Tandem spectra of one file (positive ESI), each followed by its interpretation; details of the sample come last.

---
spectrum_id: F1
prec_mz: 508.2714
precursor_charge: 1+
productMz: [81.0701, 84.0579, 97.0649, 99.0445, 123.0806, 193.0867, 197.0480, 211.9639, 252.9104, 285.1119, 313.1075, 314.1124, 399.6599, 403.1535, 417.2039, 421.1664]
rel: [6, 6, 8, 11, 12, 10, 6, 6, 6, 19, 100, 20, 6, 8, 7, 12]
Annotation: Small ions: 99.0445 C5H7O2+, 97.0649 C6H9O+, 81.0701 C6H9+. No formula scored well. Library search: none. It comes off at 6.1 min.

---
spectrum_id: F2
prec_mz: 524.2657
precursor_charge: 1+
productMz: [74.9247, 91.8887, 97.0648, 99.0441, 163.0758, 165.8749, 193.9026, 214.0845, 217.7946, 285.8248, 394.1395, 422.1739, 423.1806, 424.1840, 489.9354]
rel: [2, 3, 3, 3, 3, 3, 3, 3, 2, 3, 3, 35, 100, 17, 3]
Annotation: Candidate ion formulas, none certain: C30H38NO7+, score 0.23. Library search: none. It comes off at 6.5 min.

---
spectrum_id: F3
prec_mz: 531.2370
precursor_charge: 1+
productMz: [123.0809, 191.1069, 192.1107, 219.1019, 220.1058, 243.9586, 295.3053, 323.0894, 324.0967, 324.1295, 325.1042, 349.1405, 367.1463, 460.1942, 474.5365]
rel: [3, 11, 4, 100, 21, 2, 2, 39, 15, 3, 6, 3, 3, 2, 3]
ion: [null, "C12H15O2+", null, "C13H15O3+", null, null, null, "C17H16NaO5+", null, null, null, null, null, null, null]
Annotation: Ion formula probably C30H36NaO7+. This ion alone may not settle the call. Estimated probability 0.69. It comes off at 6.5 min.

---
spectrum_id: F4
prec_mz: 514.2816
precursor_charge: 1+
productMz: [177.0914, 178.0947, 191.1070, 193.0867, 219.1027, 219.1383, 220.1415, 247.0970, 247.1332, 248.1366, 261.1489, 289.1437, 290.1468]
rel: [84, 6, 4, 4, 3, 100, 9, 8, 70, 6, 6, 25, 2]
ion: ["C11H13O2+", null, "C12H15O2+", "C11H13O3+", null, "C14H19O2+", null, "C14H15O4+", "C15H19O3+", null, "C16H21O3+", "C17H21O4+", null]
Annotation: Ion formula probably C29H40NO7+. Estimated probability 0.60. It comes off at 6.7 min.
Chance of each structure for C29H36O7 [M+NH4]+: CCCc1c(OCCCOc2ccc(C(C)=O)c(O)c2CC2CC2)ccc2c1OC(C(=O)OC)CC2, p=4%; C=CCc1c(OCCCOc2ccc3c(c2CCC)OC(C(=O)OC)CC3)ccc(C(C)=O)c1OC, p=4%; CCCc1c(OCCCOc2ccc(C(C)=O)c(OC)c2CC2CC2)ccc2c1OC(C(=O)O)CC2, p=3%; none of these, p=89%

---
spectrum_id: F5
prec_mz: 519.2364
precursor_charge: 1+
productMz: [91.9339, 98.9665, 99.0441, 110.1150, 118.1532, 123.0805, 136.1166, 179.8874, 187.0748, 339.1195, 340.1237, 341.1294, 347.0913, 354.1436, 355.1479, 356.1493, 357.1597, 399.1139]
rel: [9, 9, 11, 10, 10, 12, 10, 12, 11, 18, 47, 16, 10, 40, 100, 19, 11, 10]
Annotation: Ion formula probably C29H36NaO7+. This ion alone may not settle the call. It comes off at 6.8 min.

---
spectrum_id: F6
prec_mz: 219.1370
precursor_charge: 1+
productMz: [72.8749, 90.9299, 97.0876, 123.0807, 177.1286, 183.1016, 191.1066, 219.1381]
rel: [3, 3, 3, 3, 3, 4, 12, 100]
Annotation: Mass differences fit C2H4 to 191.1066. No formula scored well. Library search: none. It comes off at 6.8 min.

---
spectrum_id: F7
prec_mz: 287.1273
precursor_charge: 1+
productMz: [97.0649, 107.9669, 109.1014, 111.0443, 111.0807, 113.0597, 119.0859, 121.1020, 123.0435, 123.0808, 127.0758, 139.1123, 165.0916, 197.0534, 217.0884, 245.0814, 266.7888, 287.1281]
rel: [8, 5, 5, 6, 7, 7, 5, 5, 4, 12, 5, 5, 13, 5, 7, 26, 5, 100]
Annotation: Mass differences fit C3H6 to 245.0814. Small ions: 165.0916 C10H13O2+, 139.1123 C9H15O+, 127.0758 C7H11O2+, 121.1020 C9H13+, 119.0859 C9H11+, 113.0597 C6H9O2+, 111.0807 C7H11O+, 111.0443 C6H7O2+, 109.1014 C8H13+, 97.0649 C6H9O+. Candidate ion formulas, none certain: C17H19O4+, score 0.32. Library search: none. It comes off at 7.0 min.

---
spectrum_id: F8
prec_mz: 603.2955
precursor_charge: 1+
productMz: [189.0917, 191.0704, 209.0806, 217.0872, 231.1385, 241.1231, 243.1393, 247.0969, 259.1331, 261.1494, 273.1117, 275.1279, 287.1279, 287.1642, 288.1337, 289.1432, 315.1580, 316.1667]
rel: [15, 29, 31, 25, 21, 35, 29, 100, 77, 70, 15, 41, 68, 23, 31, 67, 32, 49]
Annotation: No formula scored well. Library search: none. It comes off at 7.2 min.

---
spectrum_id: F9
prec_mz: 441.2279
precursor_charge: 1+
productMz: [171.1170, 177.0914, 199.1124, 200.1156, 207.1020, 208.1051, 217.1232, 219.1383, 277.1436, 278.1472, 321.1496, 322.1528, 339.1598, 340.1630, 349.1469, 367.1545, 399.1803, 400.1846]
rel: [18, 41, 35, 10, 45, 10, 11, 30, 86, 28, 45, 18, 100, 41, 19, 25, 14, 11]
ion: ["C13H15+", "C11H13O2+", "C14H15O+", null, "C12H15O3+", null, "C14H17O2+", "C14H19O2+", "C16H21O4+", null, "C21H21O3+", null, "C21H23O4+", null, null, "C22H23O5+", "C23H27O6+", null]
Annotation: Likely formula C26H32O6 ([M+H]+, ion C26H33O6+). Estimated probability 0.86. It comes off at 7.5 min.

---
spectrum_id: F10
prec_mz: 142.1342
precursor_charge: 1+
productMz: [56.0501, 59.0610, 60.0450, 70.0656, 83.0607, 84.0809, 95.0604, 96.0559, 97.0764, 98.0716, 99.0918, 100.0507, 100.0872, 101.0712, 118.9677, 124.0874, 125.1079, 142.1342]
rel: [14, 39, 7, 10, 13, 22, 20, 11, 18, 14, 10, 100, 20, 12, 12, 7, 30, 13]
ion: ["C3H6N+", "C2H7N2+", null, "C4H8N+", "C4H7N2+", "C5H10N+", null, null, "C5H9N2+", "C4H8N3+", "C5H11N2+", null, "C4H10N3+", null, null, null, "C7H13N2+", "C7H16N3+ (precursor)"]
Annotation: Composition C7H16N3+; not identified further. Estimated probability 0.96. It comes off at 8.9 min.

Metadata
Sample origin: Homo sapiens
Mass spectrometer: Q Exactive
Run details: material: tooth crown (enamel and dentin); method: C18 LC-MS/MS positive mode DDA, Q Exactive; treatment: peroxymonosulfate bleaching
Project: phase 3 300 human teeth samples
